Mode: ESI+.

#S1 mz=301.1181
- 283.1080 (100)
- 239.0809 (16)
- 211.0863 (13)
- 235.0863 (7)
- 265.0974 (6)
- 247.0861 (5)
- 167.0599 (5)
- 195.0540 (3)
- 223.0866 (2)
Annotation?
Tentatively 3,4,5-trihydroxy-1-(9H-pyrido[3,4-b]indol-1-yl)pentan-1-one, O=C(CC(O)C(O)CO)c1nccc2c1[nH]c1ccccc12 (C16H16N2O4, [M+H]+). Class: Harmala alkaloids. Elutes at 3.1 min.
Candidates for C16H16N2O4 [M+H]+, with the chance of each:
3,4,5-trihydroxy-1-(9H-pyrido[3,4-b]indol-1-yl)pentan-1-one, O=C(CC(O)C(O)CO)c1nccc2c1[nH]c1ccccc12 63%
3,4,5-trihydroxy-2-(9H-pyrido[3,4-b]indol-1-yl)pentanal, O=CC(c1nccc2c1[nH]c1ccccc12)C(O)C(O)CO 3%
not listed 34%
Peaks:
283.1080 = C16H15N2O3+ loss of H2O
265.0974 = C16H13N2O2+ loss of 2 H2O
247.0861 = C16H11N2O+ loss of 3 H2O
239.0809 = C14H11N2O2+ loss of C2H6O2
235.0863 = C15H11N2O+ loss of CH6O3
211.0863 = C13H11N2O+ loss of C3H6O3
167.0599 = C11H7N2+ loss of C5H10O4

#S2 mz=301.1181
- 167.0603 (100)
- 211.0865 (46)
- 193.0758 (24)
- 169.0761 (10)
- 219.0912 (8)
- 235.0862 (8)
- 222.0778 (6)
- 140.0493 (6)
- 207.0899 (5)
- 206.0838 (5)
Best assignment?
Tentatively 3,4,5-trihydroxy-1-(9H-pyrido[3,4-b]indol-1-yl)pentan-1-one, O=C(CC(O)C(O)CO)c1nccc2c1[nH]c1ccccc12 (C16H16N2O4, [M+H]+). Class: Harmala alkaloids. Elutes at 3.1 min.
Candidates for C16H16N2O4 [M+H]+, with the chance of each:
3,4,5-trihydroxy-1-(9H-pyrido[3,4-b]indol-1-yl)pentan-1-one, O=C(CC(O)C(O)CO)c1nccc2c1[nH]c1ccccc12 52%
not listed 48%
Peaks:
235.0862 = C15H11N2O+ loss of CH6O3
219.0912 = C15H11N2+ loss of CH6O4
211.0865 = C13H11N2O+ loss of C3H6O3
193.0758 = C13H9N2+ loss of C3H8O4
169.0761 = C11H9N2+ loss of C5H8O4
167.0603 = C11H7N2+ loss of C5H10O4
140.0493 = C10H6N+ loss of C6H11NO4

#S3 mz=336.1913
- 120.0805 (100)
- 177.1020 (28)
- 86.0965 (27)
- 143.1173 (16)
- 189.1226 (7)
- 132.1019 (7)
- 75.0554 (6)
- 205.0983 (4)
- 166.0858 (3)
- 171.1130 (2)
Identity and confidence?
[M+H]+ of C17H25N3O4; a weak lead is Gly-Leu-Phe, CC(C)CC(NC(=O)CN)C(=O)NC(Cc1ccccc1)C(=O)O or something close to it. Elutes at 3.1 min.
Candidates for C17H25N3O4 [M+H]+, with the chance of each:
Gly-Leu-Phe, CC(C)CC(NC(=O)CN)C(=O)NC(Cc1ccccc1)C(=O)O 29%
Gly-Phe-Leu, CC(C)CC(NC(=O)C(Cc1ccccc1)NC(=O)CN)C(=O)O 5%
Gly-Phe-Ile, CCC(C)C(NC(=O)C(Cc1ccccc1)NC(=O)CN)C(=O)O 5%
Gly-Ile-Phe, CCC(C)C(NC(=O)CN)C(=O)NC(Cc1ccccc1)C(=O)O 5%
not listed 56%
Peaks:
189.1226 = C8H17N2O3+ loss of C9H9NO
177.1020 = C10H13N2O+ loss of C7H13NO3
143.1173 = C7H15N2O+ loss of C10H11NO3
132.1019 = C6H14NO2+
120.0805 = C8H10N+
86.0965 = C5H12N+
75.0554 = C2H7N2O+

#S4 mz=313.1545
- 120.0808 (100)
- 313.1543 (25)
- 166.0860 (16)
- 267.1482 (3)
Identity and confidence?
Likely Phe-Phe, NC(Cc1ccccc1)C(=O)NC(Cc1ccccc1)C(=O)O or a close isomer (C18H20N2O3, [M+H]+). Elutes at 3.2 min.
Candidates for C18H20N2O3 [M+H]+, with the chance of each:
Phe-Phe, NC(Cc1ccccc1)C(=O)NC(Cc1ccccc1)C(=O)O 87%
not listed 13%
Peaks:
313.1543 = C18H21N2O3+ precursor
166.0860 = C9H12NO2+ loss of C9H9NO
120.0808 = C8H10N+ loss of C10H11NO3

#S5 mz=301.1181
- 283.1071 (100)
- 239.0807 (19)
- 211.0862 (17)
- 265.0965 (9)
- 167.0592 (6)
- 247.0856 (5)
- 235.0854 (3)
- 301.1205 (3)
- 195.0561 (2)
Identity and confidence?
Tentatively 3,4,5-trihydroxy-1-(9H-pyrido[3,4-b]indol-1-yl)pentan-1-one, O=C(CC(O)C(O)CO)c1nccc2c1[nH]c1ccccc12 (C16H16N2O4, [M+H]+). Class: Harmala alkaloids. Elutes at 3.2 min.
Candidates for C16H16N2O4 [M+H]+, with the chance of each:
3,4,5-trihydroxy-1-(9H-pyrido[3,4-b]indol-1-yl)pentan-1-one, O=C(CC(O)C(O)CO)c1nccc2c1[nH]c1ccccc12 63%
3,4,5-trihydroxy-2-(9H-pyrido[3,4-b]indol-1-yl)pentanal, O=CC(c1nccc2c1[nH]c1ccccc12)C(O)C(O)CO 3%
not listed 34%
Peaks:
301.1205 = C16H17N2O4+ precursor
283.1071 = C16H15N2O3+ loss of H2O
265.0965 = C16H13N2O2+ loss of 2 H2O
247.0856 = C16H11N2O+ loss of 3 H2O
239.0807 = C14H11N2O2+ loss of C2H6O2
211.0862 = C13H11N2O+ loss of C3H6O3

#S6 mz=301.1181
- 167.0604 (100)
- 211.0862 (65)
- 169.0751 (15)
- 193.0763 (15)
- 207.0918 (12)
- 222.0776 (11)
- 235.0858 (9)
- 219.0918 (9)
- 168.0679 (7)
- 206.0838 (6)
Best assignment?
Tentatively 3,4,5-trihydroxy-1-(9H-pyrido[3,4-b]indol-1-yl)pentan-1-one, O=C(CC(O)C(O)CO)c1nccc2c1[nH]c1ccccc12 (C16H16N2O4, [M+H]+). Class: Harmala alkaloids. Elutes at 3.2 min.
Candidates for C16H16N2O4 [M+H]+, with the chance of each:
3,4,5-trihydroxy-1-(9H-pyrido[3,4-b]indol-1-yl)pentan-1-one, O=C(CC(O)C(O)CO)c1nccc2c1[nH]c1ccccc12 52%
not listed 48%
Peaks:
235.0858 = C15H11N2O+ loss of CH6O3
219.0918 = C15H11N2+ loss of CH6O4
211.0862 = C13H11N2O+ loss of C3H6O3
207.0918 = C14H11N2+ loss of C2H6O4
193.0763 = C13H9N2+ loss of C3H8O4
169.0751 = C11H9N2+ loss of C5H8O4
167.0604 = C11H7N2+ loss of C5H10O4

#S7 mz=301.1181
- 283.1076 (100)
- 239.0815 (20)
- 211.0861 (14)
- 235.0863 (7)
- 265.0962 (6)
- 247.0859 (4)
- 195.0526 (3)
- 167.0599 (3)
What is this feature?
Tentatively 3,4,5-trihydroxy-1-(9H-pyrido[3,4-b]indol-1-yl)pentan-1-one, O=C(CC(O)C(O)CO)c1nccc2c1[nH]c1ccccc12 (C16H16N2O4, [M+H]+). Class: Harmala alkaloids. Elutes at 3.2 min.
Candidates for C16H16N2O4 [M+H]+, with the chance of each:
3,4,5-trihydroxy-1-(9H-pyrido[3,4-b]indol-1-yl)pentan-1-one, O=C(CC(O)C(O)CO)c1nccc2c1[nH]c1ccccc12 64%
3,4,5-trihydroxy-2-(9H-pyrido[3,4-b]indol-1-yl)pentanal, O=CC(c1nccc2c1[nH]c1ccccc12)C(O)C(O)CO 3%
not listed 33%
Peaks:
283.1076 = C16H15N2O3+ loss of H2O
265.0962 = C16H13N2O2+ loss of 2 H2O
247.0859 = C16H11N2O+ loss of 3 H2O
239.0815 = C14H11N2O2+ loss of C2H6O2
235.0863 = C15H11N2O+ loss of CH6O3
211.0861 = C13H11N2O+ loss of C3H6O3

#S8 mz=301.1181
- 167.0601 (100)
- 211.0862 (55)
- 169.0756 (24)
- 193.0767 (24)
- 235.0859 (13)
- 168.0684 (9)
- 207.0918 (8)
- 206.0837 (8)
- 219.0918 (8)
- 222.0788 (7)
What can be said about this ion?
Tentatively 3,4,5-trihydroxy-1-(9H-pyrido[3,4-b]indol-1-yl)pentan-1-one, O=C(CC(O)C(O)CO)c1nccc2c1[nH]c1ccccc12 (C16H16N2O4, [M+H]+). Class: Harmala alkaloids. Elutes at 3.2 min.
Candidates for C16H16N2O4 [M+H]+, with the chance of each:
3,4,5-trihydroxy-1-(9H-pyrido[3,4-b]indol-1-yl)pentan-1-one, O=C(CC(O)C(O)CO)c1nccc2c1[nH]c1ccccc12 52%
not listed 48%
Peaks:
235.0859 = C15H11N2O+ loss of CH6O3
219.0918 = C15H11N2+ loss of CH6O4
211.0862 = C13H11N2O+ loss of C3H6O3
207.0918 = C14H11N2+ loss of C2H6O4
193.0767 = C13H9N2+ loss of C3H8O4
169.0756 = C11H9N2+ loss of C5H8O4
167.0601 = C11H7N2+ loss of C5H10O4

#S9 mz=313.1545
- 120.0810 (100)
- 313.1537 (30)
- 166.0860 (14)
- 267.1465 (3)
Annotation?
Likely Phe-Phe, NC(Cc1ccccc1)C(=O)NC(Cc1ccccc1)C(=O)O or a close isomer (C18H20N2O3, [M+H]+). Class: Carboxylic acids and derivatives. Elutes at 3.2 min.
Candidates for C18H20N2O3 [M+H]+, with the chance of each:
Phe-Phe, NC(Cc1ccccc1)C(=O)NC(Cc1ccccc1)C(=O)O 87%
not listed 13%
Peaks:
313.1537 = C18H21N2O3+ precursor
166.0860 = C9H12NO2+ loss of C9H9NO
120.0810 = C8H10N+ loss of C10H11NO3

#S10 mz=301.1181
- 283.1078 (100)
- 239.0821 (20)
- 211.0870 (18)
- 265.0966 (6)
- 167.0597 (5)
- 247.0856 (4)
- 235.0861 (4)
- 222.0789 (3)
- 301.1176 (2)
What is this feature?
Tentatively 3,4,5-trihydroxy-1-(9H-pyrido[3,4-b]indol-1-yl)pentan-1-one, O=C(CC(O)C(O)CO)c1nccc2c1[nH]c1ccccc12 (C16H16N2O4, [M+H]+). Elutes at 3.2 min.
Candidates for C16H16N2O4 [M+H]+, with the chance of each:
3,4,5-trihydroxy-1-(9H-pyrido[3,4-b]indol-1-yl)pentan-1-one, O=C(CC(O)C(O)CO)c1nccc2c1[nH]c1ccccc12 63%
3,4,5-trihydroxy-2-(9H-pyrido[3,4-b]indol-1-yl)pentanal, O=CC(c1nccc2c1[nH]c1ccccc12)C(O)C(O)CO 3%
not listed 34%
Peaks:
301.1176 = C16H17N2O4+ precursor
283.1078 = C16H15N2O3+ loss of H2O
265.0966 = C16H13N2O2+ loss of 2 H2O
247.0856 = C16H11N2O+ loss of 3 H2O
239.0821 = C14H11N2O2+ loss of C2H6O2
235.0861 = C15H11N2O+ loss of CH6O3
211.0870 = C13H11N2O+ loss of C3H6O3
167.0597 = C11H7N2+ loss of C5H10O4

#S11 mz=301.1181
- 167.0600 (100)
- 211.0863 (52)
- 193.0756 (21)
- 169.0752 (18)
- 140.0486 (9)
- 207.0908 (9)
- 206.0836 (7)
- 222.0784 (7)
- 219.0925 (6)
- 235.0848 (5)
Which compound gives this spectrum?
Tentatively 3,4,5-trihydroxy-1-(9H-pyrido[3,4-b]indol-1-yl)pentan-1-one, O=C(CC(O)C(O)CO)c1nccc2c1[nH]c1ccccc12 (C16H16N2O4, [M+H]+). Class: Harmala alkaloids. Elutes at 3.2 min.
Candidates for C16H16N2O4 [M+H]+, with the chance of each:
3,4,5-trihydroxy-1-(9H-pyrido[3,4-b]indol-1-yl)pentan-1-one, O=C(CC(O)C(O)CO)c1nccc2c1[nH]c1ccccc12 52%
not listed 48%
Peaks:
219.0925 = C15H11N2+ loss of CH6O4
211.0863 = C13H11N2O+ loss of C3H6O3
207.0908 = C14H11N2+ loss of C2H6O4
193.0756 = C13H9N2+ loss of C3H8O4
169.0752 = C11H9N2+ loss of C5H8O4
167.0600 = C11H7N2+ loss of C5H10O4
140.0486 = C10H6N+ loss of C6H11NO4

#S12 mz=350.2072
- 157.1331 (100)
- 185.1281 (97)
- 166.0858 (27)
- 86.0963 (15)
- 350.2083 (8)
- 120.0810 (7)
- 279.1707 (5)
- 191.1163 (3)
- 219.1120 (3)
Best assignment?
[M+H]+ of C18H27N3O4; a weak lead is Ala-Leu-Phe, CC(C)CC(NC(=O)C(C)N)C(=O)NC(Cc1ccccc1)C(=O)O or something close to it. Elutes at 3.2 min.
Candidates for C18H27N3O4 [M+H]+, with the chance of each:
Ala-Leu-Phe, CC(C)CC(NC(=O)C(C)N)C(=O)NC(Cc1ccccc1)C(=O)O 28%
Ala-Ile-Phe, CCC(C)C(NC(=O)C(C)N)C(=O)NC(Cc1ccccc1)C(=O)O 7%
not listed 65%
Peaks:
350.2083 = C18H28N3O4+ precursor
279.1707 = C15H23N2O3+ loss of C3H5NO
185.1281 = C9H17N2O2+ loss of C9H11NO2
166.0858 = C9H12NO2+ loss of C9H16N2O2
157.1331 = C8H17N2O+ loss of C10H11NO3
120.0810 = C8H10N+
86.0963 = C5H12N+

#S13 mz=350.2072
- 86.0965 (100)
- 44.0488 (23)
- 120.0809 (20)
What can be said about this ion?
Likely formula C18H27N3O4 ([M+H]+, ion C18H28N3O4+). Elutes at 3.2 min.
Candidates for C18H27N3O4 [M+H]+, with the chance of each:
Leu-Ala-Phe, CC(C)CC(N)C(=O)NC(C)C(=O)NC(Cc1ccccc1)C(=O)O 30%
Leu-Phe-Ala, CC(C)CC(N)C(=O)NC(Cc1ccccc1)C(=O)NC(C)C(=O)O 9%
Ile-Ala-Phe, CCC(C)C(N)C(=O)NC(C)C(=O)NC(Cc1ccccc1)C(=O)O 8%
Ile-Phe-Ala, CCC(C)C(N)C(=O)NC(Cc1ccccc1)C(=O)NC(C)C(=O)O 8%
Phe-Ile-Ala, CCC(C)C(NC(=O)C(N)Cc1ccccc1)C(=O)NC(C)C(=O)O 7%
not listed 38%
Peaks:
120.0809 = C8H10N+
86.0965 = C5H12N+
44.0488 = C2H6N+

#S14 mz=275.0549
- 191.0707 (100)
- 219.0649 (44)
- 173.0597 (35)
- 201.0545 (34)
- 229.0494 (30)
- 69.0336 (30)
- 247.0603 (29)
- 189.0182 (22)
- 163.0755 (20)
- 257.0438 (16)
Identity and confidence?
Reads as metal adduct ion. Elutes at 3.2 min.

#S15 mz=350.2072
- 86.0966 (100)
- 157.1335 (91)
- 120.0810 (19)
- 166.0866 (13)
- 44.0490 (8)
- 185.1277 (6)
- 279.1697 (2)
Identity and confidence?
Likely Ile-Ala-Phe, CCC(C)C(N)C(=O)NC(C)C(=O)NC(Cc1ccccc1)C(=O)O or a close isomer (C18H27N3O4, [M+H]+). Class: Polypeptides. Elutes at 3.2 min.
Candidates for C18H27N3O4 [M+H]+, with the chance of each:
Ile-Ala-Phe, CCC(C)C(N)C(=O)NC(C)C(=O)NC(Cc1ccccc1)C(=O)O 72%
Leu-Ala-Phe, CC(C)CC(N)C(=O)NC(C)C(=O)NC(Cc1ccccc1)C(=O)O 6%
not listed 22%
Peaks:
185.1277 = C9H17N2O2+ loss of C9H11NO2
166.0866 = C9H12NO2+ loss of C9H16N2O2
157.1335 = C8H17N2O+ loss of C10H11NO3
120.0810 = C8H10N+
86.0966 = C5H12N+
44.0490 = C2H6N+

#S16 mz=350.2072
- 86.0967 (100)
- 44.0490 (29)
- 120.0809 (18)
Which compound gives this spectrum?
Likely formula C18H27N3O4 ([M+H]+, ion C18H28N3O4+). Elutes at 3.2 min.
Candidates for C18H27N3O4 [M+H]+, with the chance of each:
Leu-Ala-Phe, CC(C)CC(N)C(=O)NC(C)C(=O)NC(Cc1ccccc1)C(=O)O 30%
Ile-Ala-Phe, CCC(C)C(N)C(=O)NC(C)C(=O)NC(Cc1ccccc1)C(=O)O 9%
Ile-Phe-Ala, CCC(C)C(N)C(=O)NC(Cc1ccccc1)C(=O)NC(C)C(=O)O 6%
Ala-Ile-Phe, CCC(C)C(NC(=O)C(C)N)C(=O)NC(Cc1ccccc1)C(=O)O 6%
Leu-Phe-Ala, CC(C)CC(N)C(=O)NC(Cc1ccccc1)C(=O)NC(C)C(=O)O 5%
not listed 44%
Peaks:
120.0809 = C8H10N+
86.0967 = C5H12N+
44.0490 = C2H6N+

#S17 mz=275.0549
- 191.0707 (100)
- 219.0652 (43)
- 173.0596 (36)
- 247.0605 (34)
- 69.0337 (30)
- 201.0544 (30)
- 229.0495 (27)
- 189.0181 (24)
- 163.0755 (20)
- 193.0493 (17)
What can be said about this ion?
Reads as metal adduct ion. Elutes at 3.3 min.

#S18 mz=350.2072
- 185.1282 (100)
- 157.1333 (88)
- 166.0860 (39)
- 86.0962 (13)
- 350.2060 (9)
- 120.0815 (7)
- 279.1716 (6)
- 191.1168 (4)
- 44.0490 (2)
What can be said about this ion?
[M+H]+ of C18H27N3O4; a weak lead is Ala-Leu-Phe, CC(C)CC(NC(=O)C(C)N)C(=O)NC(Cc1ccccc1)C(=O)O or something close to it. Elutes at 3.3 min.
Candidates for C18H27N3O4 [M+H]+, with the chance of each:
Ala-Leu-Phe, CC(C)CC(NC(=O)C(C)N)C(=O)NC(Cc1ccccc1)C(=O)O 28%
Ala-Ile-Phe, CCC(C)C(NC(=O)C(C)N)C(=O)NC(Cc1ccccc1)C(=O)O 7%
not listed 65%
Peaks:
350.2060 = C18H28N3O4+ precursor
185.1282 = C9H17N2O2+ loss of C9H11NO2
166.0860 = C9H12NO2+ loss of C9H16N2O2
157.1333 = C8H17N2O+ loss of C10H11NO3
120.0815 = C8H10N+
86.0962 = C5H12N+

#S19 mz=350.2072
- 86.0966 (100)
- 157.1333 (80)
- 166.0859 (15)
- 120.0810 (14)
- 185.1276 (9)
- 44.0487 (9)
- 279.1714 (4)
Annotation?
Likely Ile-Ala-Phe, CCC(C)C(N)C(=O)NC(C)C(=O)NC(Cc1ccccc1)C(=O)O or a close isomer (C18H27N3O4, [M+H]+). Class: Polypeptides. Elutes at 3.3 min.
Candidates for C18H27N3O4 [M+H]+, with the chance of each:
Ile-Ala-Phe, CCC(C)C(N)C(=O)NC(C)C(=O)NC(Cc1ccccc1)C(=O)O 72%
Leu-Ala-Phe, CC(C)CC(N)C(=O)NC(C)C(=O)NC(Cc1ccccc1)C(=O)O 6%
not listed 22%
Peaks:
185.1276 = C9H17N2O2+ loss of C9H11NO2
166.0859 = C9H12NO2+ loss of C9H16N2O2
157.1333 = C8H17N2O+ loss of C10H11NO3
120.0810 = C8H10N+
86.0966 = C5H12N+
44.0487 = C2H6N+

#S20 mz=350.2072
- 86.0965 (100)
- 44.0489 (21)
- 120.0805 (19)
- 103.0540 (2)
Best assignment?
Likely formula C18H27N3O4 ([M+H]+, ion C18H28N3O4+). Elutes at 3.3 min.
Candidates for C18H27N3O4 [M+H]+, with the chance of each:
Leu-Ala-Phe, CC(C)CC(N)C(=O)NC(C)C(=O)NC(Cc1ccccc1)C(=O)O 30%
Leu-Phe-Ala, CC(C)CC(N)C(=O)NC(Cc1ccccc1)C(=O)NC(C)C(=O)O 9%
Ile-Ala-Phe, CCC(C)C(N)C(=O)NC(C)C(=O)NC(Cc1ccccc1)C(=O)O 8%
Ile-Phe-Ala, CCC(C)C(N)C(=O)NC(Cc1ccccc1)C(=O)NC(C)C(=O)O 8%
Phe-Ile-Ala, CCC(C)C(NC(=O)C(N)Cc1ccccc1)C(=O)NC(C)C(=O)O 7%
not listed 38%
Peaks:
120.0805 = C8H10N+
86.0965 = C5H12N+
44.0489 = C2H6N+

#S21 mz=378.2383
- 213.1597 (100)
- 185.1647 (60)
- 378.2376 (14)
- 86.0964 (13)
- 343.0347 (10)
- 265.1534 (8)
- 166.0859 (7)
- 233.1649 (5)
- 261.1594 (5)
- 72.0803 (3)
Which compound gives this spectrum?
[M+H]+ of C20H31N3O4; a weak lead is Ile-Val-Phe, CCC(C)C(N)C(=O)NC(C(=O)NC(Cc1ccccc1)C(=O)O)C(C)C or something close to it. Elutes at 3.3 min.
Candidates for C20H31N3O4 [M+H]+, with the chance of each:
Ile-Val-Phe, CCC(C)C(N)C(=O)NC(C(=O)NC(Cc1ccccc1)C(=O)O)C(C)C 12%
Leu-Val-Phe, CC(C)CC(N)C(=O)NC(C(=O)NC(Cc1ccccc1)C(=O)O)C(C)C 10%
Val-Leu-Phe, CC(C)CC(NC(=O)C(N)C(C)C)C(=O)NC(Cc1ccccc1)C(=O)O 7%
Val-Ile-Phe, CCC(C)C(NC(=O)C(N)C(C)C)C(=O)NC(Cc1ccccc1)C(=O)O 6%
not listed 65%
Peaks:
378.2376 = C20H32N3O4+ precursor
261.1594 = C15H21N2O2+ loss of C5H11NO2
233.1649 = C14H21N2O+ loss of C6H11NO3
213.1597 = C11H21N2O2+ loss of C9H11NO2
185.1647 = C10H21N2O+ loss of C10H11NO3
166.0859 = C9H12NO2+
86.0964 = C5H12N+

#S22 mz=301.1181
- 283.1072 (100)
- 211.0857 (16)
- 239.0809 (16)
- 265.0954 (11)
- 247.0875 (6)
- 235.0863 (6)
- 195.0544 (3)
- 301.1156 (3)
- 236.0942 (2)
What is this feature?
Tentatively 3,4,5-trihydroxy-1-(9H-pyrido[3,4-b]indol-1-yl)pentan-1-one, O=C(CC(O)C(O)CO)c1nccc2c1[nH]c1ccccc12 (C16H16N2O4, [M+H]+). Class: Harmala alkaloids. Elutes at 3.3 min.
Candidates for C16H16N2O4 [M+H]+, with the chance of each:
3,4,5-trihydroxy-1-(9H-pyrido[3,4-b]indol-1-yl)pentan-1-one, O=C(CC(O)C(O)CO)c1nccc2c1[nH]c1ccccc12 63%
3,4,5-trihydroxy-2-(9H-pyrido[3,4-b]indol-1-yl)pentanal, O=CC(c1nccc2c1[nH]c1ccccc12)C(O)C(O)CO 3%
not listed 34%
Peaks:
301.1156 = C16H17N2O4+ precursor
283.1072 = C16H15N2O3+ loss of H2O
239.0809 = C14H11N2O2+ loss of C2H6O2
235.0863 = C15H11N2O+ loss of CH6O3
211.0857 = C13H11N2O+ loss of C3H6O3

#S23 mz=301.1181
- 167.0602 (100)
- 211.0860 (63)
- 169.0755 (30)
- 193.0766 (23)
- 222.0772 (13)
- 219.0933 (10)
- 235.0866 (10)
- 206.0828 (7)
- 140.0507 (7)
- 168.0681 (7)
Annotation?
Tentatively 3,4,5-trihydroxy-1-(9H-pyrido[3,4-b]indol-1-yl)pentan-1-one, O=C(CC(O)C(O)CO)c1nccc2c1[nH]c1ccccc12 (C16H16N2O4, [M+H]+). Class: Harmala alkaloids. Elutes at 3.3 min.
Candidates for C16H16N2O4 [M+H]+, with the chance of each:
3,4,5-trihydroxy-1-(9H-pyrido[3,4-b]indol-1-yl)pentan-1-one, O=C(CC(O)C(O)CO)c1nccc2c1[nH]c1ccccc12 51%
not listed 49%
Peaks:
235.0866 = C15H11N2O+ loss of CH6O3
211.0860 = C13H11N2O+ loss of C3H6O3
193.0766 = C13H9N2+ loss of C3H8O4
169.0755 = C11H9N2+ loss of C5H8O4
167.0602 = C11H7N2+ loss of C5H10O4

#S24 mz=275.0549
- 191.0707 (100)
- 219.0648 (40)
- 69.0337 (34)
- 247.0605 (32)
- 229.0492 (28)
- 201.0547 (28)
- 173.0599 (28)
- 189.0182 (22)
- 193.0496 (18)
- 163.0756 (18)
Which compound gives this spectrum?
Reads as metal adduct ion. Elutes at 3.3 min.

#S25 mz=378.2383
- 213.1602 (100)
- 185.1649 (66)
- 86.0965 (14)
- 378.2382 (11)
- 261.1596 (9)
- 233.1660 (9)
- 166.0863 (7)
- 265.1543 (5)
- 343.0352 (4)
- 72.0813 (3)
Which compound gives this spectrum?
[M+H]+ of C20H31N3O4; a weak lead is Ile-Val-Phe, CCC(C)C(N)C(=O)NC(C(=O)NC(Cc1ccccc1)C(=O)O)C(C)C or something close to it. Class: Polypeptides. Elutes at 3.3 min.
Candidates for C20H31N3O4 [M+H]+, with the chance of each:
Ile-Val-Phe, CCC(C)C(N)C(=O)NC(C(=O)NC(Cc1ccccc1)C(=O)O)C(C)C 12%
Leu-Val-Phe, CC(C)CC(N)C(=O)NC(C(=O)NC(Cc1ccccc1)C(=O)O)C(C)C 10%
Val-Leu-Phe, CC(C)CC(NC(=O)C(N)C(C)C)C(=O)NC(Cc1ccccc1)C(=O)O 7%
Val-Ile-Phe, CCC(C)C(NC(=O)C(N)C(C)C)C(=O)NC(Cc1ccccc1)C(=O)O 6%
not listed 65%
Peaks:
378.2382 = C20H32N3O4+ precursor
265.1543 = C14H21N2O3+ loss of C6H11NO
261.1596 = C15H21N2O2+ loss of C5H11NO2
213.1602 = C11H21N2O2+ loss of C9H11NO2
185.1649 = C10H21N2O+ loss of C10H11NO3
166.0863 = C9H12NO2+
86.0965 = C5H12N+

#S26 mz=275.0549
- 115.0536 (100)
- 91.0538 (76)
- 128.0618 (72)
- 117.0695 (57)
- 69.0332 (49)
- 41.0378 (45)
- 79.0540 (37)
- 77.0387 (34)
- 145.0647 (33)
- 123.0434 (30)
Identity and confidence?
Tentative composition C14H11O6+. Elutes at 3.3 min.
Peaks:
145.0647 = C10H9O+ loss of C4H2O5
128.0618 = C10H8+•
123.0434 = C7H7O2+ loss of C7H4O4
115.0536 = C9H7+ loss of C5H4O6
91.0538 = C7H7+ loss of C7H4O6
79.0540 = C6H7+ loss of C8H4O6
77.0387 = C6H5+ loss of C8H6O6
69.0332 = C4H5O+
41.0378 = C3H5+

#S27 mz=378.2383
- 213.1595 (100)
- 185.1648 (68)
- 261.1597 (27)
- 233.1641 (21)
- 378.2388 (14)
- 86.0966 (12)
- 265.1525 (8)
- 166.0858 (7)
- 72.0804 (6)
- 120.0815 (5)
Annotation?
[M+H]+ of C20H31N3O4; a weak lead is Ile-Val-Phe, CCC(C)C(N)C(=O)NC(C(=O)NC(Cc1ccccc1)C(=O)O)C(C)C or something close to it. Class: Polypeptides. Elutes at 3.3 min.
Candidates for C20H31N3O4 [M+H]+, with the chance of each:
Ile-Val-Phe, CCC(C)C(N)C(=O)NC(C(=O)NC(Cc1ccccc1)C(=O)O)C(C)C 12%
Leu-Val-Phe, CC(C)CC(N)C(=O)NC(C(=O)NC(Cc1ccccc1)C(=O)O)C(C)C 10%
Val-Leu-Phe, CC(C)CC(NC(=O)C(N)C(C)C)C(=O)NC(Cc1ccccc1)C(=O)O 7%
Val-Ile-Phe, CCC(C)C(NC(=O)C(N)C(C)C)C(=O)NC(Cc1ccccc1)C(=O)O 6%
not listed 65%
Peaks:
378.2388 = C20H32N3O4+ precursor
261.1597 = C15H21N2O2+ loss of C5H11NO2
233.1641 = C14H21N2O+ loss of C6H11NO3
213.1595 = C11H21N2O2+ loss of C9H11NO2
185.1648 = C10H21N2O+ loss of C10H11NO3
166.0858 = C9H12NO2+
120.0815 = C8H10N+
86.0966 = C5H12N+
72.0804 = C4H10N+

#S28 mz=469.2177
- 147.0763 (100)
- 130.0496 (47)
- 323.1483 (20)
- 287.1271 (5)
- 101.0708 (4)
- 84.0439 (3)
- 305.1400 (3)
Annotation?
Likely formula C22H32N2O9 ([M+H]+, ion C22H33N2O9+). Class: Carboxylic acids and derivatives. Elutes at 3.3 min.
Peaks:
323.1483 = C17H23O6+ loss of C5H10N2O3
287.1271 = C17H19O4+ loss of C5H14N2O5
147.0763 = C5H11N2O3+
130.0496 = C5H8NO3+

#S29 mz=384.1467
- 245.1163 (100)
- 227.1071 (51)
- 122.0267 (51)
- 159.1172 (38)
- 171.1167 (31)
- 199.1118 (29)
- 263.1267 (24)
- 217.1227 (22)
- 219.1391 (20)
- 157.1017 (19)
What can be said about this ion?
Tentative composition C18H26NO6S+. Elutes at 3.3 min.
Peaks:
263.1267 = C15H19O4+ loss of C3H7NO2S
245.1163 = C15H17O3+ loss of C3H9NO3S
227.1071 = C15H15O2+ loss of C3H11NO4S
217.1227 = C14H17O2+ loss of C4H9NO4S
199.1118 = C14H15O+ loss of C4H11NO5S
171.1167 = C13H15+
159.1172 = C12H15+
157.1017 = C12H13+
122.0267 = C3H8NO2S+

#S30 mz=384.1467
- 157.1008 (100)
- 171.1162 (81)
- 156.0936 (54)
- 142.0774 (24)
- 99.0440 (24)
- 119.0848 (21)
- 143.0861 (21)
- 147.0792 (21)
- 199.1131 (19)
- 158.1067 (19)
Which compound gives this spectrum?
Tentative composition C18H26NO6S+. This scan alone may not settle the call. Elutes at 3.3 min.
Peaks:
171.1162 = C13H15+
157.1008 = C12H13+
156.0936 = C12H12+•
143.0861 = C11H11+
142.0774 = C11H10+•
119.0848 = C9H11+
99.0440 = C5H7O2+

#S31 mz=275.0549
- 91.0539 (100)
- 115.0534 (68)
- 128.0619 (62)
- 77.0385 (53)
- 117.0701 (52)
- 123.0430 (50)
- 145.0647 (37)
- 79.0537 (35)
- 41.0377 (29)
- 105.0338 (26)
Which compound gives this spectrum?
Tentative composition C14H11O6+. Elutes at 3.4 min.
Peaks:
145.0647 = C10H9O+ loss of C4H2O5
128.0619 = C10H8+•
123.0430 = C7H7O2+ loss of C7H4O4
115.0534 = C9H7+ loss of C5H4O6
105.0338 = C7H5O+ loss of C7H6O5
91.0539 = C7H7+ loss of C7H4O6
79.0537 = C6H7+ loss of C8H4O6
77.0385 = C6H5+ loss of C8H6O6
41.0377 = C3H5+

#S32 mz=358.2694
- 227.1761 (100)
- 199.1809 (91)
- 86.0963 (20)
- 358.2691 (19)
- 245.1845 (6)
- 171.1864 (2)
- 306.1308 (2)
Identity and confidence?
Likely formula C18H35N3O4 ([M+H]+, ion C18H36N3O4+). Elutes at 3.4 min.
Candidates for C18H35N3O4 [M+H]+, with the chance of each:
Leu-leu-leu, CC(C)CC(N)C(=O)NC(CC(C)C)C(=O)NC(CC(C)C)C(=O)O 17%
Ile-Ile-Ile, CCC(C)C(N)C(=O)NC(C(=O)NC(C(=O)O)C(C)CC)C(C)CC 3%
not listed 80%
Peaks:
358.2691 = C18H36N3O4+ precursor
227.1761 = C12H23N2O2+ loss of C6H13NO2
199.1809 = C11H23N2O+ loss of C7H13NO3
86.0963 = C5H12N+

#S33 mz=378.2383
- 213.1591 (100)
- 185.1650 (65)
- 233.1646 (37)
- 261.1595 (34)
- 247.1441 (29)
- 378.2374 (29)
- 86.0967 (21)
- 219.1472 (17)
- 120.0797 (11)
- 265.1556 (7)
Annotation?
[M+H]+ of C20H31N3O4; a weak lead is Ile-Val-Phe, CCC(C)C(N)C(=O)NC(C(=O)NC(Cc1ccccc1)C(=O)O)C(C)C or something close to it. Class: Polypeptides. Elutes at 3.4 min.
Candidates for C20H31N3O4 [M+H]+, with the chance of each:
Ile-Val-Phe, CCC(C)C(N)C(=O)NC(C(=O)NC(Cc1ccccc1)C(=O)O)C(C)C 12%
Leu-Val-Phe, CC(C)CC(N)C(=O)NC(C(=O)NC(Cc1ccccc1)C(=O)O)C(C)C 10%
Val-Leu-Phe, CC(C)CC(NC(=O)C(N)C(C)C)C(=O)NC(Cc1ccccc1)C(=O)O 7%
Val-Ile-Phe, CCC(C)C(NC(=O)C(N)C(C)C)C(=O)NC(Cc1ccccc1)C(=O)O 6%
not listed 65%
Peaks:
378.2374 = C20H32N3O4+ precursor
261.1595 = C15H21N2O2+ loss of C5H11NO2
247.1441 = C14H19N2O2+ loss of C6H13NO2
233.1646 = C14H21N2O+ loss of C6H11NO3
213.1591 = C11H21N2O2+ loss of C9H11NO2
185.1650 = C10H21N2O+ loss of C10H11NO3
86.0967 = C5H12N+

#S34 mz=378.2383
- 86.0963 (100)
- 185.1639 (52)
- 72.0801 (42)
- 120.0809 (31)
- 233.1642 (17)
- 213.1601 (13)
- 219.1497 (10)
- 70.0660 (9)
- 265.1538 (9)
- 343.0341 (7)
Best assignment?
[M+H]+ of C20H31N3O4; a weak lead is Val-Ile-Phe, CCC(C)C(NC(=O)C(N)C(C)C)C(=O)NC(Cc1ccccc1)C(=O)O or something close to it. Class: Polypeptides. Elutes at 3.4 min.
Candidates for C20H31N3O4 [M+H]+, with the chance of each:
Val-Leu-Phe, CC(C)CC(NC(=O)C(N)C(C)C)C(=O)NC(Cc1ccccc1)C(=O)O 19%
Val-Ile-Phe, CCC(C)C(NC(=O)C(N)C(C)C)C(=O)NC(Cc1ccccc1)C(=O)O 8%
not listed 73%
Peaks:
265.1538 = C14H21N2O3+ loss of C6H11NO
233.1642 = C14H21N2O+ loss of C6H11NO3
219.1497 = C13H19N2O+ loss of C7H13NO3
213.1601 = C11H21N2O2+ loss of C9H11NO2
185.1639 = C10H21N2O+ loss of C10H11NO3
120.0809 = C8H10N+
86.0963 = C5H12N+
72.0801 = C4H10N+
70.0660 = C4H8N+

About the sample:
Species: Penicillium atrosanguineum
Acquired on: 6545 Q-TOF LC/MS
Preparation in this study: Fungal culture extracts analysed by LC-MS on an Agilent 6545 Q-TOF.
Dataset: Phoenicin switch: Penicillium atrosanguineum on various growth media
